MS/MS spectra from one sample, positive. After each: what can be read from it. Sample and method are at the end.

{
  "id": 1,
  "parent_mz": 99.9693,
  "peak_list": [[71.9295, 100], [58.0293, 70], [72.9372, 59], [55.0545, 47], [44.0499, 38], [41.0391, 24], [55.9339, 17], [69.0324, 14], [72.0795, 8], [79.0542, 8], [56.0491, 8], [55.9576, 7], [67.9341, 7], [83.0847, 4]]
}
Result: Formula: undetermined. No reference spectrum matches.

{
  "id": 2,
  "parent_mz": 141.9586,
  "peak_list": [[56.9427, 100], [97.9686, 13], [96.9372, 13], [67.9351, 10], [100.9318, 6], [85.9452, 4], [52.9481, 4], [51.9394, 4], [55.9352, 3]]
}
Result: Likely inorganic or metal-containing ion.

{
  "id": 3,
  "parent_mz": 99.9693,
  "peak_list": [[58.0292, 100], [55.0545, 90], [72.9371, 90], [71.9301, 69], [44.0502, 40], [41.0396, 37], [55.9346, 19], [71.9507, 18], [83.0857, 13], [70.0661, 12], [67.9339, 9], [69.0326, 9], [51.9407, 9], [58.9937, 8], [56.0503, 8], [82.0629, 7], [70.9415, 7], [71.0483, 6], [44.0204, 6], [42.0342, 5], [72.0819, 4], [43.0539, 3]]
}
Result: Formula: undetermined. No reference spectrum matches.

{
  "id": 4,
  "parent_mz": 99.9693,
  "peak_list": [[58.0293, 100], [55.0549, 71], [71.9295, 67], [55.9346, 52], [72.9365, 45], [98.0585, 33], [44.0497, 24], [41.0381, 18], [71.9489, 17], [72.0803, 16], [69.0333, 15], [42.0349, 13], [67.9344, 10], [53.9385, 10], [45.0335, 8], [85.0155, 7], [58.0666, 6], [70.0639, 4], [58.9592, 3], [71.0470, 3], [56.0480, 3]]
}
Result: Formula: undetermined. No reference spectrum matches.

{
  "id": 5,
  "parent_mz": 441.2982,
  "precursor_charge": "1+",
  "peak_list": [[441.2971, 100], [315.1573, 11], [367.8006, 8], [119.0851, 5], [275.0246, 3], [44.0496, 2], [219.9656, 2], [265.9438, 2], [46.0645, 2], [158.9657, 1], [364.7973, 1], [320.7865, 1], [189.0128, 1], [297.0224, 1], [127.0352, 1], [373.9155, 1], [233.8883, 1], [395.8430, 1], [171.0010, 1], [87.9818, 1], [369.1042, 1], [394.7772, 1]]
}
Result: Likely formula C26H42O4 ([M+Na]+, ion C26H42NaO4+).

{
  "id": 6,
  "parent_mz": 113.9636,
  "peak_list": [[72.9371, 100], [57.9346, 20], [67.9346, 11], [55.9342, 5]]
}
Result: Likely inorganic or metal-containing ion.

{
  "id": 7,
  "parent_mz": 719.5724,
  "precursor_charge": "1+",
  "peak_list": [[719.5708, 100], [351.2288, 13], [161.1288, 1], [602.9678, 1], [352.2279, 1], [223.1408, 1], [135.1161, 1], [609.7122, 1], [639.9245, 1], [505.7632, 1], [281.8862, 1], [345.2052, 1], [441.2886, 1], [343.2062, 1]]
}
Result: Fragments with one fitting formula: 161.1288 C7H17N2O2+. Tentative formulas, best first: C39H80N2O7P+ 0.08. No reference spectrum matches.

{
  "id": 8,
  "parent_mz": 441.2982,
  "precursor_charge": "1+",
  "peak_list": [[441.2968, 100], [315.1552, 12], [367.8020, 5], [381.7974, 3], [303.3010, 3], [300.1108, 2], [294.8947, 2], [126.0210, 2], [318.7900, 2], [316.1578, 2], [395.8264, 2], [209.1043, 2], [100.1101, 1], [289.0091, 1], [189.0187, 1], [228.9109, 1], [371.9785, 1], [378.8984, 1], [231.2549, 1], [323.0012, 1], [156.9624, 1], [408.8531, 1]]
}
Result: Ion formula probably C26H42NaO4+.

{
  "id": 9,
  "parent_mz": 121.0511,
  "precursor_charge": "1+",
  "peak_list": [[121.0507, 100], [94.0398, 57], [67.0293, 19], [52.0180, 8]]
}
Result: Losses from the precursor: HCN to 94.0398. Likely Purine, c1ncc2nc[nH]c2n1 (C5H4N4, [M+H]+).
Possible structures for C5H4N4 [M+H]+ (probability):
- Purine, c1ncc2nc[nH]c2n1 0.86
- other 0.14

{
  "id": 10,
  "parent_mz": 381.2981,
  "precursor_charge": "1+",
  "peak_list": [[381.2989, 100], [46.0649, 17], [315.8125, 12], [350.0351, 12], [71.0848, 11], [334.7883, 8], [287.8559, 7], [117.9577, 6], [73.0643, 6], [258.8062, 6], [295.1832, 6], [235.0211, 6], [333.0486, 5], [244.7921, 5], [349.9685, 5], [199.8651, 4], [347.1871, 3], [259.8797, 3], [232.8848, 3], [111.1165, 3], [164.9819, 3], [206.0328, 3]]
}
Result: Fragments with one fitting formula: 111.1165 C8H15+, 73.0643 C4H9O+, 46.0649 C2H8N+. Formula: undetermined. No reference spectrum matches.

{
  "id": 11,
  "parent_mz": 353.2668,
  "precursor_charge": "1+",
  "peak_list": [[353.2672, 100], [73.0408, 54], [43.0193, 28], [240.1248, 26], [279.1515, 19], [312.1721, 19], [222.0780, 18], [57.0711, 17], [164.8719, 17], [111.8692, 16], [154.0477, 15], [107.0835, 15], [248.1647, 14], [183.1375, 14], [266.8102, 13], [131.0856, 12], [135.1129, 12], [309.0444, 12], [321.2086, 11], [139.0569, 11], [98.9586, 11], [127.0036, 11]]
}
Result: Fragments with one fitting formula: 135.1129 C5H15N2O2+, 131.0856 C10H11+. Formula: undetermined. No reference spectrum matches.

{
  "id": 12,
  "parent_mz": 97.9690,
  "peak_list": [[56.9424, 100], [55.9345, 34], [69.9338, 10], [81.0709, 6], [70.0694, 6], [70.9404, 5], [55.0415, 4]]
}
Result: Likely inorganic or metal-containing ion.

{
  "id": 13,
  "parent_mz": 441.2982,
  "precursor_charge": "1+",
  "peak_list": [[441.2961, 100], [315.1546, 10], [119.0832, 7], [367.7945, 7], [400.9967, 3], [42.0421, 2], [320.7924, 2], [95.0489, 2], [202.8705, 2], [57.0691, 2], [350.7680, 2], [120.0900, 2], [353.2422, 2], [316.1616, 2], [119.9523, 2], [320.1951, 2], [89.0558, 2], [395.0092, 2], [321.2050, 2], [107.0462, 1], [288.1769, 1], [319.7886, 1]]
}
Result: Ion formula probably C26H42NaO4+.

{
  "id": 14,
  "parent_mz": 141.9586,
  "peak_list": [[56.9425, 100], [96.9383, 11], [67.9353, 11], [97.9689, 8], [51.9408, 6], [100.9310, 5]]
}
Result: Likely inorganic or metal-containing ion.

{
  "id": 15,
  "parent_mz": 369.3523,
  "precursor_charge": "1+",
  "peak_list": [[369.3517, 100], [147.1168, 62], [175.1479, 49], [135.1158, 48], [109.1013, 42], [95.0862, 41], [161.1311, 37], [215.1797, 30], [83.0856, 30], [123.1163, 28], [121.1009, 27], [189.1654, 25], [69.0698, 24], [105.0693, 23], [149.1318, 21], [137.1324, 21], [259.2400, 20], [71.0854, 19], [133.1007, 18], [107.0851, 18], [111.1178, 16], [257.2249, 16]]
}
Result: Tentatively Cholesterol, CC(C)CCCC(C)C1CCC2C3CC=C4CC(O)CCC4(C)C3CCC12C (C27H46O, [M+H-H2O]+). Class: Steroids and steroid derivatives.
Possible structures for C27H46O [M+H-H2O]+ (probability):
- Cholesterol, CC(C)CCCC(C)C1CCC2C3CC=C4CC(O)CCC4(C)C3CCC12C 0.59
- other 0.41

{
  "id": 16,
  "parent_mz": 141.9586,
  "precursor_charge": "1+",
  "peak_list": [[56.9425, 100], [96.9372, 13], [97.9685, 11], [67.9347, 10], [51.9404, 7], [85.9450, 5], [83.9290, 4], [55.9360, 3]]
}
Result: Likely inorganic or metal-containing ion.

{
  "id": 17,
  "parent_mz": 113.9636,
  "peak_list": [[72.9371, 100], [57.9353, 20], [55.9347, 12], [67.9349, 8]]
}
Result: Likely inorganic or metal-containing ion.

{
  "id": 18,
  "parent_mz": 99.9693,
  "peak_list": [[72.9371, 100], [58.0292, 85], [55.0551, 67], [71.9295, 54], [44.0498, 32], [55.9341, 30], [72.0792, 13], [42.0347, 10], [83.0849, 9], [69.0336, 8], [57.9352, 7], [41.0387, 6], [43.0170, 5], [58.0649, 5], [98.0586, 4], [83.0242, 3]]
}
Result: Formula: undetermined. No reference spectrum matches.

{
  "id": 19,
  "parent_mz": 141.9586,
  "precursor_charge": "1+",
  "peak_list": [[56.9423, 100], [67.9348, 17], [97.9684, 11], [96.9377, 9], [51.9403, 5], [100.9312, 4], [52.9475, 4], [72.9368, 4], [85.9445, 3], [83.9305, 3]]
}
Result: Likely inorganic or metal-containing ion.

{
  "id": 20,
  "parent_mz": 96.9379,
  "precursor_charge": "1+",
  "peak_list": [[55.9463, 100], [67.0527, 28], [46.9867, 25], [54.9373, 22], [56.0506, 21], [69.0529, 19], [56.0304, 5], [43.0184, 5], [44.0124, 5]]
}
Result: Likely inorganic or metal-containing ion.

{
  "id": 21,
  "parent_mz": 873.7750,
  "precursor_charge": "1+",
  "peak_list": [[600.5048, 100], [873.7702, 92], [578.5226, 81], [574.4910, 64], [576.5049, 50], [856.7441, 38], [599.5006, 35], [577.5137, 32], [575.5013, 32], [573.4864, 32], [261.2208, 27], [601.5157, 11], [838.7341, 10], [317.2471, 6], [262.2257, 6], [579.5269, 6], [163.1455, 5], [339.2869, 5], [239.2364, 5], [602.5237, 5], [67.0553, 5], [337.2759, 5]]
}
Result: Losses from the precursor: NH3 to 856.7441, H2O + NH3 to 838.7341. Formula: undetermined. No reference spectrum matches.

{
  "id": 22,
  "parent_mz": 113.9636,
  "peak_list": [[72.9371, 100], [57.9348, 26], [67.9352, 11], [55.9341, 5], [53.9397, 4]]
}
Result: Likely inorganic or metal-containing ion.

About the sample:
Species: Homo sapiens
Mass spectrometer: 6545 Q-TOF LC/MS
Sample metadata: dose: 10 uL injection
Dataset: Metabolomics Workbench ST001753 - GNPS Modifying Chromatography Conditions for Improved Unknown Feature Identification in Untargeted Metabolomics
Keywords: GNPS
Accession: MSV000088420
